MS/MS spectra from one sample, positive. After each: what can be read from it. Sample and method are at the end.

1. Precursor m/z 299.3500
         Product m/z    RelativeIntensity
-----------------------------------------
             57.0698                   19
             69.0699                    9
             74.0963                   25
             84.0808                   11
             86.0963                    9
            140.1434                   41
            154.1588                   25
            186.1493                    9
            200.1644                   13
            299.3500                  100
Ion formula C20H44N+; adduct and structure open. The selected precursor is its M+1 isotope peak. The spectrum may be mixed. It comes off at 48 s. Collision energy 50.

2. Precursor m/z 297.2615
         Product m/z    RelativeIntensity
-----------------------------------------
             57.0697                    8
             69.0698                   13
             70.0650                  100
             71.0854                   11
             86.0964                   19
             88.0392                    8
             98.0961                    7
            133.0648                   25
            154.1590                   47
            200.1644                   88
Ion formula C18H34NO2+; adduct and structure open. The selected precursor is its M+1 isotope peak. The spectrum may be mixed. It comes off at 49 s. Collision energy 50.

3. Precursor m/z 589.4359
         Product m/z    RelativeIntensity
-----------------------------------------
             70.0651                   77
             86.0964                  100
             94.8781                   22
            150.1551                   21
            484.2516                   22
Candidate ion formulas, none certain: C38H57N2O3+ 0.42. Fragments with one fitting formula: 86.0964 C5H12N+, 70.0651 C4H8N+. Commonly read as 86.0964 (leucine or isoleucine immonium), 70.0651 (proline immonium), though other structures fit. It comes off at 62 s. Collision energy 50.

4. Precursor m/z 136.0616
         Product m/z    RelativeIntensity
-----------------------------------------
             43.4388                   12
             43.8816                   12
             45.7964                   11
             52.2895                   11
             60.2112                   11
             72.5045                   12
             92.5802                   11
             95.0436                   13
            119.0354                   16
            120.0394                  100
Ion formula C5H6N5+; adduct and structure open. Much of the strong signal is not assigned to this ion. It comes off at 138 s. Collision energy 50.

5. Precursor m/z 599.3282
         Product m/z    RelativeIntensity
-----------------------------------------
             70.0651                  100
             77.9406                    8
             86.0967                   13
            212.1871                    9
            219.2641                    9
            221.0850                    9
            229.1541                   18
Fragments with one fitting formula: 86.0967 C5H12N+, 70.0651 C4H8N+. Commonly read as 70.0651 (proline immonium), though other structures fit. It comes off at 142 s. Collision energy 50.

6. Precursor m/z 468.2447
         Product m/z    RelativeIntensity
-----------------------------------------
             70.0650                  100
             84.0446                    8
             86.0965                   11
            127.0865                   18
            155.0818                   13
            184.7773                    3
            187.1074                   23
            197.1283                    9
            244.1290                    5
Fragments with one fitting formula: 155.0818 C7H11N2O2+, 127.0865 C6H11N2O+, 86.0965 C5H12N+, 84.0446 C4H6NO+, 70.0650 C4H8N+. Commonly read as 70.0650 (proline immonium), though other structures fit. It comes off at 157 s. Collision energy 50.

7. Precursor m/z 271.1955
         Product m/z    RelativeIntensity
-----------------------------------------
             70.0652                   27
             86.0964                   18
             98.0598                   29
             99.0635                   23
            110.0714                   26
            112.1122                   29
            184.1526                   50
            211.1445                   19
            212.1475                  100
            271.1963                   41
Ion formula C12H24N5O2+; adduct and structure open. The selected precursor is its M+1 isotope peak. The spectrum may be mixed. It comes off at 164 s. Collision energy 50.

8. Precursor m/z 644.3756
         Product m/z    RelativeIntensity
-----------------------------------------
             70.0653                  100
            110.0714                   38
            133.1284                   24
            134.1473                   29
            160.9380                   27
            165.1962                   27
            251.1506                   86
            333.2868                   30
Fragments with one fitting formula: 110.0714 C5H8N3+, 70.0653 C4H8N+. Commonly read as 110.0714 (histidine immonium), 70.0653 (proline immonium), though other structures fit. It comes off at 176 s. Collision energy 50.

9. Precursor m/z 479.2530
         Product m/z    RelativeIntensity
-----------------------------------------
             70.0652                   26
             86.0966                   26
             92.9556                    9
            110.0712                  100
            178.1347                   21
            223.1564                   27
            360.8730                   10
Candidate ion formulas, none certain: C20H39N4O7S+ 0.13. Fragments with one fitting formula: 110.0712 C5H8N3+, 86.0966 C5H12N+, 70.0652 C4H8N+. Commonly read as 110.0712 (histidine immonium), 86.0966 (leucine or isoleucine immonium), 70.0652 (proline immonium), though other structures fit. It comes off at 204 s. Collision energy 50.

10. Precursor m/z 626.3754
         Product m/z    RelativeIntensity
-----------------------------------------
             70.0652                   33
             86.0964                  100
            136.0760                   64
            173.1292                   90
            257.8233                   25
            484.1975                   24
Fragments with one fitting formula: 136.0760 C8H10NO+, 86.0964 C5H12N+, 70.0652 C4H8N+. Commonly read as 136.0760 (tyrosine immonium), 86.0964 (leucine or isoleucine immonium), 70.0652 (proline immonium), though other structures fit. It comes off at 269 s. Collision energy 50.

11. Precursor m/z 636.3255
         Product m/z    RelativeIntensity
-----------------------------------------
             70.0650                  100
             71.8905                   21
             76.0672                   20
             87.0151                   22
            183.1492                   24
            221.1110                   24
Candidate ion formulas, none certain: C36H47FN3O4S+ 0.18. Fragments with one fitting formula: 70.0650 C4H8N+. Commonly read as 70.0650 (proline immonium), though other structures fit. It comes off at 418 s. Collision energy 50.

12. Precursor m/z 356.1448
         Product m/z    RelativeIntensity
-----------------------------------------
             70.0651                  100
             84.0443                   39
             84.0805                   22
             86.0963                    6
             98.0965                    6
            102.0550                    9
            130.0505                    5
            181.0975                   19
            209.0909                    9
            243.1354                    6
Likely formula C15H21N3O7 ([M+H]+, ion C15H22N3O7+). It comes off at 431 s. Collision energy 50.
Fragment ions: 209.0909: C10H13N2O3+ | 181.0975: C9H13N2O2+ | 130.0505: C5H8NO3+ | 102.0550: C4H8NO2+ | 98.0965: C6H12N+ | 86.0963: C5H12N+ | 84.0805: C5H10N+ | 84.0443: C4H6NO+ | 70.0651: C4H8N+
Candidates, with the chance of each: O=C(O)CCC(NC(=O)C1CCCN1C(=O)C1CCC(=O)N1)C(=O)O as [M+H]+ (in silico): 0.18 | Glu-Pro-Glu, NC(CCC(=O)O)C(=O)N1CCCC1C(=O)NC(CCC(=O)O)C(=O)O as [M+H-H2O]+: 0.04 | not listed: 0.78

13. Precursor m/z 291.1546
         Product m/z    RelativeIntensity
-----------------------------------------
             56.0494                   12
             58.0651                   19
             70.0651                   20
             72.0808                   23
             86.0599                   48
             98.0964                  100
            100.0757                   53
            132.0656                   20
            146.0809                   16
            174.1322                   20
Likely formula C12H22N2O6 ([M+H]+, ion C12H23N2O6+). The spectrum may be mixed. It comes off at 440 s. Collision energy 50.
Fragment ions: 146.0809: C6H12NO3+ | 132.0656: C5H10NO3+ | 100.0757: C5H10NO+ | 98.0964: C6H12N+ | 86.0599: C4H8NO+ | 72.0808: C4H10N+ | 70.0651: C4H8N+ | 58.0651: C3H8N+ | 56.0494: C3H6N+
Candidates for C12H22N2O6 [M+H]+, with the chance of each: O=C(O)CN1CCOCCN(CC(=O)O)CCOCC1: 0.11 | not listed: 0.89

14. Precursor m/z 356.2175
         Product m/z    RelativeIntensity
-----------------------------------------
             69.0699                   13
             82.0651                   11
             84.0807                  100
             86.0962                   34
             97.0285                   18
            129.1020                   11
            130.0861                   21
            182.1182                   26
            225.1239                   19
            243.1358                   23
Likely formula C17H29N3O5 ([M+H]+, ion C17H30N3O5+). Likely class: Carboxylic acids and derivatives. It comes off at 450 s. Collision energy 50.
Fragment ions: 243.1358: C14H17N3O+• | 225.1239: C11H17N2O3+ | 182.1182: C10H16NO2+ | 130.0861: C6H12NO2+ | 129.1020: C6H13N2O+ | 97.0285: C5H5O2+ | 86.0962: C5H12N+ | 84.0807: C5H10N+ | 82.0651: C5H8N+ | 69.0699: C5H9+

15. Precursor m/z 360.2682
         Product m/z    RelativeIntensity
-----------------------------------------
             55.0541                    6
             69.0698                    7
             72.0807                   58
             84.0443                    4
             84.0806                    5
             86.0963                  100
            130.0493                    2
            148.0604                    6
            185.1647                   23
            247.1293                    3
Tentative composition C17H35N4O4+. The selected precursor is its M+1 isotope peak. The spectrum may be mixed. It comes off at 472 s. Collision energy 50.

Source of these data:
Sample origin: Escherichia coli
Mass spectrometer: Thermo Orbitrap Exploris 240
Sample: strain: clinical isolate; time: 0 h; material: culture supernatant; dose: 4x MIC
Project: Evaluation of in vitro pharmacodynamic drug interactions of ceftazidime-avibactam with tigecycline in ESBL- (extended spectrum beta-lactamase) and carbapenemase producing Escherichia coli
